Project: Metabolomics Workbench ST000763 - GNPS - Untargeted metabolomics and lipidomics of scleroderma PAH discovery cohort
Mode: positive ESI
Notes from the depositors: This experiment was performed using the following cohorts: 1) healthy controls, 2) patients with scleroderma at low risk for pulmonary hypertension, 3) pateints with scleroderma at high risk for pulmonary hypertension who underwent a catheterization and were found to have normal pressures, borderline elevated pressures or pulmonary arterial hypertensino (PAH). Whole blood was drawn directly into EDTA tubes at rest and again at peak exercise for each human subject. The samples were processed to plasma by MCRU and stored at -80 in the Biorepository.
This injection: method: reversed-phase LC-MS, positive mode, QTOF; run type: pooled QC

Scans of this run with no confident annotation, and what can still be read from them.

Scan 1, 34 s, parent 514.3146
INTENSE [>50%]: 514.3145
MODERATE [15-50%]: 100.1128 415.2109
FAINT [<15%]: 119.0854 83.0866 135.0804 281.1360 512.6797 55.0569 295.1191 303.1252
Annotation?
Tentative formulas, best first: C30H44NO6+ 0.61. Low-mass fragments fit 119.0854 C9H11+, 100.1128 C6H14N+, 83.0866 C6H11+.

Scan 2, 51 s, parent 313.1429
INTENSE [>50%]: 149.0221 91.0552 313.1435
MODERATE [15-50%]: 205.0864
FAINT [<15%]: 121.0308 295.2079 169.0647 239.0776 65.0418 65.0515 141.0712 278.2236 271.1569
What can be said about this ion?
Ion formula C19H21O4+; adduct and structure open. A better scan would help confirm this.

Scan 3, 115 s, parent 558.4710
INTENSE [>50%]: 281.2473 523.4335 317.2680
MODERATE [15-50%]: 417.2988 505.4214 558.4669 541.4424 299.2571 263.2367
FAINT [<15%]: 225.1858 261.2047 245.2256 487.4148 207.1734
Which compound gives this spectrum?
Ion formula probably C32H64NO6+. (p = 0.89)

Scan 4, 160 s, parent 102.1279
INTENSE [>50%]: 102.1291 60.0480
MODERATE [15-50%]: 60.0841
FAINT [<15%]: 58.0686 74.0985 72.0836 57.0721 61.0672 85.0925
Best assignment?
Ion formula probably C6H16N+. May be an in-source fragment.

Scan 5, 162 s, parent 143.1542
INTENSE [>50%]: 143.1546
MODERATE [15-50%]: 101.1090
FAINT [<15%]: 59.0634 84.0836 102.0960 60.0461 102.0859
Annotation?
Ion formula probably C8H19N2+. This ion alone may not settle the call.

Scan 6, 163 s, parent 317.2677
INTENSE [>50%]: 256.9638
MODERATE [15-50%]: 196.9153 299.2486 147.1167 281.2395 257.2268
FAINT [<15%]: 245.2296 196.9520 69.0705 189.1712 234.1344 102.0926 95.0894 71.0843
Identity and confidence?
Ion C18H37O4+, likely [M+H]+ of C18H36O4; structure open. Much of the strong signal is not assigned to this ion.

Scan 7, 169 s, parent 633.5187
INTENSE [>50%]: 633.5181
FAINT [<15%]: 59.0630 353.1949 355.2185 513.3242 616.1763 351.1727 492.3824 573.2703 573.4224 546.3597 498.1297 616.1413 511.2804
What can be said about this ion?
Ion formula probably C38H69N2O5+. This ion alone may not settle the call.

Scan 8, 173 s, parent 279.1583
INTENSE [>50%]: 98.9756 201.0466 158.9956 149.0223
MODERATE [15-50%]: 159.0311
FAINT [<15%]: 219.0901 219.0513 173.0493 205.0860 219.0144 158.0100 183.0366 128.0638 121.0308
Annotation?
Reads as calcium adduct ion (CaC10H27N2O4+). (p = 0.73)

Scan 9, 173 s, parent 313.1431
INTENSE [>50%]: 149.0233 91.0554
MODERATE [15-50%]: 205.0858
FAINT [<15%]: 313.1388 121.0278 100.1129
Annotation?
Likely Benzyl butyl phthalate, CCCCOC(=O)c1ccccc1C(=O)OCc1ccccc1 or a close isomer (C19H20O4, [M+H]+). (p = 0.81).
Ranked candidates for C19H20O4 [M+H]+: Benzyl butyl phthalate, CCCCOC(=O)c1ccccc1C(=O)OCc1ccccc1, p=45% | not listed, p=55%

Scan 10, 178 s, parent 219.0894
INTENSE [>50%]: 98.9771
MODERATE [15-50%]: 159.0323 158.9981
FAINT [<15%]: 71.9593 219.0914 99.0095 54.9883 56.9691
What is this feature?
Reads as metal adduct ion. (p = 0.71)

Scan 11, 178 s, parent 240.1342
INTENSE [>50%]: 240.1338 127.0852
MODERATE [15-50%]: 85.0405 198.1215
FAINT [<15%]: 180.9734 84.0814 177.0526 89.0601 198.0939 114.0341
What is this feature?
Low-mass fragments fit 85.0405 C3H5N2O+, 84.0814 C5H10N+.

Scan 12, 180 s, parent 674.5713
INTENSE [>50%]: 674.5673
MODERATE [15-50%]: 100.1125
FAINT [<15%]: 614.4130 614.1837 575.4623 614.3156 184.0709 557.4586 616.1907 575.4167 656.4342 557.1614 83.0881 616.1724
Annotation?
Ion formula probably C42H76NO5+. A better scan would help confirm this.

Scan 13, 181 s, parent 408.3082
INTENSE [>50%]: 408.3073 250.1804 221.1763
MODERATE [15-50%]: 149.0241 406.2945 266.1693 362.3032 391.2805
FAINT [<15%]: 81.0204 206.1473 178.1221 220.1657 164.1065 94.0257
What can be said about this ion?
Losses from the precursor: CH2O2 to 362.3032.

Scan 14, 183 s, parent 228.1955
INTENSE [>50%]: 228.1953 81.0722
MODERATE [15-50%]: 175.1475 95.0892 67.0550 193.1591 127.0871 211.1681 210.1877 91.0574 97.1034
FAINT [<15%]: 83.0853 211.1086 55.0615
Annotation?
Ion formula C13H26NO2+; adduct and structure open. A better scan would help confirm this.

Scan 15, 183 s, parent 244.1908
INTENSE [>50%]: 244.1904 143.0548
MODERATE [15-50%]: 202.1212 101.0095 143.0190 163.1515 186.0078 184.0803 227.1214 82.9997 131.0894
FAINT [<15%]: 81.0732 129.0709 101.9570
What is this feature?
Ion formula C13H26NO3+; adduct and structure open. A better scan would help confirm this. Much of the strong signal is not assigned to this ion.

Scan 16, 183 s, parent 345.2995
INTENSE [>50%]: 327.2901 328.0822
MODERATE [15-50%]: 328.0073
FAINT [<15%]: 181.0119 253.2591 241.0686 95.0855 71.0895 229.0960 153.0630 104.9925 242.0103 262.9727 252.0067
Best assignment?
Losses from the precursor: H2O to 327.2901. Low-mass fragments fit 95.0855 C7H11+.

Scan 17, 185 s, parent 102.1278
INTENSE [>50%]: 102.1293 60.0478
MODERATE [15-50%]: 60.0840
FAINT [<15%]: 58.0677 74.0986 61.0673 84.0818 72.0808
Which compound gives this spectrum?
Ion formula probably C6H16N+.

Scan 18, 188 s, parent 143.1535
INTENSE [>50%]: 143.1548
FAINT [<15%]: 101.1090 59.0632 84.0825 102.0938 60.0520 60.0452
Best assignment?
Ion formula probably C8H19N2+. The call may need more than this one scan.

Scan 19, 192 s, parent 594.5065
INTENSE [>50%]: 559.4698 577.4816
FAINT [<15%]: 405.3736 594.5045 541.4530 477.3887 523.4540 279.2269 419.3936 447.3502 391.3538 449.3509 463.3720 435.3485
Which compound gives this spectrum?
Ion C36H68NO5+, likely [M+NH4]+ of C36H64O5; structure open. (p = 0.86)

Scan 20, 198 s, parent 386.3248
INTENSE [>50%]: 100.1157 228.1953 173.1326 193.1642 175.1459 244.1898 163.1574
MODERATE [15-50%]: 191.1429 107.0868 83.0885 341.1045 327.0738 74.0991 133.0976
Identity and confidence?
Ion formula probably C22H44NO4+.

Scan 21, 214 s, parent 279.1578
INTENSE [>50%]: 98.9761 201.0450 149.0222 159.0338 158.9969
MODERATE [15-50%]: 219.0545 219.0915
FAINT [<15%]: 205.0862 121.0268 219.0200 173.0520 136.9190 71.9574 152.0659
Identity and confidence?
Reads as calcium adduct ion (CaC10H27N2O4+). (p = 0.73)

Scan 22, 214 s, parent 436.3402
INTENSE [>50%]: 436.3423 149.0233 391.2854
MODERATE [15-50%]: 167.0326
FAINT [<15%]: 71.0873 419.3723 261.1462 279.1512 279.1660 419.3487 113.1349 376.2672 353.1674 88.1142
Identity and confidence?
Ion C26H46NO4+, likely [M+NH4]+ of C26H42O4; structure open. Class: Benzene and substituted derivatives. A better scan would help confirm this. (p = 0.75)

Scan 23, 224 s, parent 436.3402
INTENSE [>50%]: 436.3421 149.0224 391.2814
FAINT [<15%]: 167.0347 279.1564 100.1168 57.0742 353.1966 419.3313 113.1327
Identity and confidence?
Ion formula probably C26H46NO4+. The call may need more than this one scan.

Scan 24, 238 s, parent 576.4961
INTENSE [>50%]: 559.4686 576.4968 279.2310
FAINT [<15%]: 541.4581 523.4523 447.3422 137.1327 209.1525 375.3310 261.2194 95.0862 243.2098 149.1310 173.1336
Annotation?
Tentative formulas, best first: C34H67NNaO4+ 0.22. Losses from the precursor: NH3 to 559.4686, H2O + NH3 to 541.4581.

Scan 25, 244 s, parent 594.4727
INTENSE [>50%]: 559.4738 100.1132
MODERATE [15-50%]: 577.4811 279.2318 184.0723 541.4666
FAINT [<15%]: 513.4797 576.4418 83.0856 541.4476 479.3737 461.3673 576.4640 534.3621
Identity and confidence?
Low-mass fragments fit 100.1132 C6H14N+, 83.0856 C6H11+.

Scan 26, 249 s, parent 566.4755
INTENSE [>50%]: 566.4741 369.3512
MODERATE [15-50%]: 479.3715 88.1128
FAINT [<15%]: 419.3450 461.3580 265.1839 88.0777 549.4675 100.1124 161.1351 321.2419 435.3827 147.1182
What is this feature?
Low-mass fragments fit 100.1124 C6H14N+, 88.1128 C5H14N+.

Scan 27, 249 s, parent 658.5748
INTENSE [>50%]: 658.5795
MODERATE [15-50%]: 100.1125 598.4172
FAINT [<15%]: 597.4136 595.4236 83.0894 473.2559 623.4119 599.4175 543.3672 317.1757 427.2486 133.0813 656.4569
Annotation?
Ion formula probably C42H76NO4+. A better scan would help confirm this. (p = 0.69)

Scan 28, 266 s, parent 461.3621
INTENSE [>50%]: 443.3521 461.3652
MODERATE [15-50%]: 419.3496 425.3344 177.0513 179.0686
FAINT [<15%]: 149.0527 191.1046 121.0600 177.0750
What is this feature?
Ion formula C29H49O4+; adduct and structure open. A better scan would help confirm this. (p = 0.97).
Ranked candidates for C29H48O4 [M+H]+: Cc1c(C)c2c(c(C(=O)O)c1O)CCC(C)(CCCC(C)CCCC(C)CCCC(C)C)O2, p=25% | Cc1c(O)c(C)c(C(=O)O)c2c1CCC(C)(CCCC(C)CCCC(C)CCCC(C)C)O2, p=21% | Cc1c(O)c(C(=O)O)c(C)c2c1CCC(C)(CCCC(C)CCCC(C)CCCC(C)C)O2 (in silico), p=4% | CCCCCCCCCCCCCCCCC1(C)CCc2c(c(C)c(C)c(O)c2C(=O)O)O1, p=3% | not listed, p=47%

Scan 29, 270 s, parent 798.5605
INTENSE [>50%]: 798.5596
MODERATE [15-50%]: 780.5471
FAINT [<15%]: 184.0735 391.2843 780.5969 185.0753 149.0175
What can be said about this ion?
Ion formula probably C44H81NO9P+. A better scan would help confirm this.
